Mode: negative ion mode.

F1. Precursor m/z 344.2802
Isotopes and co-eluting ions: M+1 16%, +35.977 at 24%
strong (>30%): 59.0138 [C2H3O2-] 283.2470
medium (5-30%): 87.0087 [C3H3O3-] 99.0457 [C5H7O2-]
Assignment: Tentative composition C19H38NO4-. Eluted at 220 s. Collision energy 30.

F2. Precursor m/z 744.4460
strong (>30%): 281.2482 [C18H33O2-] 181.0873 [C10H13O3-] 83.0503 [C5H7O-] 137.0973 [C9H13O-] 670.4109 [C35H61NO9P- (C3H6O2 lost)]
medium (5-30%): 301.2177 [C20H29O2-] 241.2170 [C15H29O2-] 265.7034 656.0795 483.9700 506.3304 656.2238 573.8199 245.9247
Assignment: Tentative composition C38H67NO11P-. Eluted at 219 s. Collision energy 30.

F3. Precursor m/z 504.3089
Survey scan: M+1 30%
strong (>30%): 307.2650 [C20H35O2-]
medium (5-30%): 59.0138 [C2H3O2-] 196.0362 301.2193 123.0188
Assignment: Probably LPE 20:2, C25H48NO7P, as [M-H]-. Eluted at 219 s. Collision energy 30.

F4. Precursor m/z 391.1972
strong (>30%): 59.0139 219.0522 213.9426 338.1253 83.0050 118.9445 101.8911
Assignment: Tentative composition C18H31O9-. A better scan would help confirm this. The spectrum may be mixed. Eluted at 220 s. Collision energy 30.

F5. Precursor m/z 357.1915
strong (>30%): 59.0139 [C2H3O2-] 87.0088 [C3H3O3-]
medium (5-30%): 71.0093 134.0948 67.9214 133.0884
Assignment: Tentative composition C18H29O7-. Eluted at 218 s. Collision energy 30.

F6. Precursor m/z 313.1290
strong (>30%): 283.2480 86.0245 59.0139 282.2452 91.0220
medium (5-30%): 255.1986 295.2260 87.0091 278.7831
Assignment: Tentative composition C15H21O7-. A better scan would help confirm this. Much of the strong signal is not assigned to this ion. The spectrum may be mixed. Eluted at 218 s. Collision energy 30.

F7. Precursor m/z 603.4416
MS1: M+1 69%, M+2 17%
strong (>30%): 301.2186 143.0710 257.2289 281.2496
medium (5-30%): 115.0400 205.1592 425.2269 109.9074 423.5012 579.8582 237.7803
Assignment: Tentative composition C40H59O4-. Eluted at 221 s. Collision energy 30.

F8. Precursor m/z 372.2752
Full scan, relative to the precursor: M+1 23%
strong (>30%): 59.0138 [C2H3O2-]
medium (5-30%): 87.0088 [C3H3O3-] 57.0344 [C3H5O-] 204.0421
Assignment: Ion C20H38NO5-, likely [M-H]- of C20H39NO5; structure open. Eluted at 218 s. Collision energy 30.

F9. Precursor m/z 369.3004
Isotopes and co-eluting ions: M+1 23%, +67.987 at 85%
strong (>30%): 369.3023 [C22H41O4- precursor]
medium (5-30%): 351.2910 [C22H39O3- (H2O lost)] 59.0138 [C2H3O2-] 301.2191
weak (<5%): 331.9758
Assignment: Ion C22H41O4-, likely [M-H]- of C22H42O4; structure open. Eluted at 218 s. Collision energy 30.

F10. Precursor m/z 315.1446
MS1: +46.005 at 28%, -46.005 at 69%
strong (>30%): 59.0138 [C2H3O2-] 315.1425 [C15H23O7- precursor]
medium (5-30%): 87.0091 [C3H3O3-] 153.9716 207.9097 122.1408 173.9627 89.0806
Assignment: Tentative composition C15H23O7-. A better scan would help confirm this. Eluted at 219 s. Collision energy 30.

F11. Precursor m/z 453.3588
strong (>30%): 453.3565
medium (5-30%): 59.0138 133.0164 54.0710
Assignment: Tentative composition C27H49O5-. A better scan would help confirm this. Eluted at 219 s. Collision energy 30.

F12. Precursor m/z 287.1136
strong (>30%): 59.0138 [C2H3O2-]
medium (5-30%): 287.1138 [C13H19O7- precursor] 253.1810 227.9722 129.0560 [C6H9O3-] 97.0671 203.9749
Assignment: Tentative composition C13H19O7-. The spectrum may be mixed. Eluted at 220 s. Collision energy 30.

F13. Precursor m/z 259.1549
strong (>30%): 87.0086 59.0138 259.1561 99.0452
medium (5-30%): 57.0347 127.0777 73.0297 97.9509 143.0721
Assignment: No annotation. The spectrum may be mixed. Eluted at 218 s. Collision energy 30.

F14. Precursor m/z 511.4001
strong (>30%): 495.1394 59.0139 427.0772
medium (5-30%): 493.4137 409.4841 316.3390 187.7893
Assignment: Tentative composition C30H55O6-. A better scan would help confirm this. Much of the strong signal is not assigned to this ion. Eluted at 220 s. Collision energy 30.

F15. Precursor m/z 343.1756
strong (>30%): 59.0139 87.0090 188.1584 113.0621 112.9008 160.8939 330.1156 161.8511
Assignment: Tentative composition C17H27O7-. The spectrum may be mixed. Eluted at 218 s. Collision energy 30.

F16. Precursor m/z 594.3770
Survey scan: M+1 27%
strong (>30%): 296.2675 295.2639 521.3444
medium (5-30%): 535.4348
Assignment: Composition C29H57NO9P-; not identified further. A better scan would help confirm this. Eluted at 220 s. Collision energy 30.

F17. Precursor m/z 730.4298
strong (>30%): 281.2491 [C18H33O2-] 167.0715 [C9H11O3-] 656.3886 123.0821 [C8H11O-]
medium (5-30%): 506.3235 [C29H46O7-•] 301.2179 [C20H29O2-] 421.0910 [C16H22O11P-] 269.2499
Assignment: Tentative composition C37H65NO11P-. Eluted at 218 s. Collision energy 30.

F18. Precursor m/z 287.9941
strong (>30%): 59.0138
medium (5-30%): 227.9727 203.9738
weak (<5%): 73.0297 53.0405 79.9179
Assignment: Losses from the precursor: C2H4O2 to 227.9727. Ranked ion formulas (unconfirmed): C8H8N3O5P2- 0.29. Eluted at 221 s. Collision energy 30.

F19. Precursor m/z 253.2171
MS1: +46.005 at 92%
strong (>30%): 253.2172 [C16H29O2- precursor] 209.1538 [C13H21O2- (C3H8 lost)]
medium (5-30%): 185.1503
Assignment: Ion C16H29O2-, likely [M-H]- of C16H30O2; structure open. A better scan would help confirm this. Eluted at 220 s. Collision energy 30.

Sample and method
Organism: Caenorhabditis elegans
Instrument: Thermo Orbitrap ID-X Tribrid
Material: whole worms (day 1 adults)
Medium: NGM plates with OP50, 51 mM NaCl
Genotype: wild type
Time: day 1 adult
Method: negative mode lipidomics, C18
Sample: sample source: C.Elegans tissue
Dataset: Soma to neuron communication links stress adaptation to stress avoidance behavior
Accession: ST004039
